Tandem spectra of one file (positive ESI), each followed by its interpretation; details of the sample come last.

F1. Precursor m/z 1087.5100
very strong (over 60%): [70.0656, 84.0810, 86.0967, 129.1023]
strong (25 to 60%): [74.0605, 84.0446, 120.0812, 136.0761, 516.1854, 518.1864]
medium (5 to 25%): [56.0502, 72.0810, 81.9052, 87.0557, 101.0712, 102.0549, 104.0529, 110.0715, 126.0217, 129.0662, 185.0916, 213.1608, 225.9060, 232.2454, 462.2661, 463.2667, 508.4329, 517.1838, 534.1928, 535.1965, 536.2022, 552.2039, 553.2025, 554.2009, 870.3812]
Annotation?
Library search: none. No confident formula. Small ions: 136.0761 C8H10NO+, 129.0662 C5H9N2O2+, 120.0812 C8H10N+, 110.0715 C5H8N3+, 102.0549 C4H8NO2+, 101.0712 C4H9N2O+, 87.0557 C3H7N2O+, 86.0967 C5H12N+, 84.0810 C5H10N+, 84.0446 C4H6NO+, 74.0605 C3H8NO+, 72.0810 C4H10N+, 70.0656 C4H8N+, 56.0502 C3H6N+. Eluted at 4.2 min.

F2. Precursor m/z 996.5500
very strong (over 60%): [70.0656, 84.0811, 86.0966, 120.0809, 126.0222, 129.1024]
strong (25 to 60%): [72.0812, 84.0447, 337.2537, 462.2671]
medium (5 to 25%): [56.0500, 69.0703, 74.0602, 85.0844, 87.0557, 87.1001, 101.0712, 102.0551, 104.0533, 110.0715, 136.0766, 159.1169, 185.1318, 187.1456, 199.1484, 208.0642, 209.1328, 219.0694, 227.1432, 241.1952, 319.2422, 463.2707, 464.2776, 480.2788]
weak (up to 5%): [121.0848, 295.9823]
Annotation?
Likely formula C24H35N5O6 ([2M+NH4]+, ion C48H74N11O12+). This ion alone may not settle the call. Confidence 0.88. Eluted at 4.3 min.
Peak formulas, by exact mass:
- 337.2537: C24H33O+
- 319.2422: C24H31+
- 241.1952: C18H25+
- 227.1432: C16H19O+
- 209.1328: C16H17+
- 199.1484: C15H19+
- 185.1318: C14H17+
- 159.1169: C12H15+
- 136.0766: C8H10NO+
- 120.0809: C8H10N+
- 110.0715: C5H8N3+
- 102.0551: C4H8NO2+
- 101.0712: C4H9N2O+
- 87.0557: C3H7N2O+
- 86.0966: C5H12N+
- 84.0811: C5H10N+
- 84.0447: C4H6NO+
- 74.0602: C3H8NO+
- 72.0812: C4H10N+
- 70.0656: C4H8N+
- 69.0703: C5H9+
- 56.0500: C3H6N+

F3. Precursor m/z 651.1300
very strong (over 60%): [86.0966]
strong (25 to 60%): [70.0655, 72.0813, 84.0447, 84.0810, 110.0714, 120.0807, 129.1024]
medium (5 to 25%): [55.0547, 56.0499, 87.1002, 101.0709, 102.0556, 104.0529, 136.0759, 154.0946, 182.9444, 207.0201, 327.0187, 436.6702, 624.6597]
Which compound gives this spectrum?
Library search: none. No confident formula. Small ions: 136.0759 C8H10NO+, 120.0807 C8H10N+, 110.0714 C5H8N3+, 102.0556 C4H8NO2+, 101.0709 C4H9N2O+, 86.0966 C5H12N+, 84.0810 C5H10N+, 84.0447 C4H6NO+, 72.0813 C4H10N+, 70.0655 C4H8N+, 56.0499 C3H6N+, 55.0547 C4H7+. Eluted at 5.0 min.

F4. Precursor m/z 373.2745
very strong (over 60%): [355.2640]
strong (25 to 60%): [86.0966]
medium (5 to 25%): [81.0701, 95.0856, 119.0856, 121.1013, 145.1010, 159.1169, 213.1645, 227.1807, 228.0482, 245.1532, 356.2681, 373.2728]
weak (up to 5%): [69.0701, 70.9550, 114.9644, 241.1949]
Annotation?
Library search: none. No confident formula. Precursor loses H2O to 355.2640. Small ions: 159.1169 C12H15+, 145.1010 C11H13+, 121.1013 C9H13+, 119.0856 C9H11+, 95.0856 C7H11+, 86.0966 C5H12N+, 81.0701 C6H9+. Eluted at 5.2 min.

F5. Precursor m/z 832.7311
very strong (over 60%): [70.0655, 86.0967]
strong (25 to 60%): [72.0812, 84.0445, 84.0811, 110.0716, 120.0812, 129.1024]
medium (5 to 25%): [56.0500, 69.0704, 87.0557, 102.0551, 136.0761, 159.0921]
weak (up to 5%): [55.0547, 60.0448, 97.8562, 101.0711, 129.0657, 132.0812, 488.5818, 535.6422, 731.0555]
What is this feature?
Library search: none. No confident formula. Small ions: 159.0921 C10H11N2+, 136.0761 C8H10NO+, 120.0812 C8H10N+, 110.0716 C5H8N3+, 102.0551 C4H8NO2+, 87.0557 C3H7N2O+, 86.0967 C5H12N+, 84.0811 C5H10N+, 84.0445 C4H6NO+, 72.0812 C4H10N+, 70.0655 C4H8N+, 69.0704 C5H9+, 56.0500 C3H6N+. Eluted at 5.3 min.

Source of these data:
Sample origin: Mus musculus
MS platform: Q Exactive
Extract: methanol-water (1:1)
Material: jejunum
Method: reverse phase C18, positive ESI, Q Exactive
Data set: ABX 3D Mouse Plates 1-16
Keywords: 3DMouse
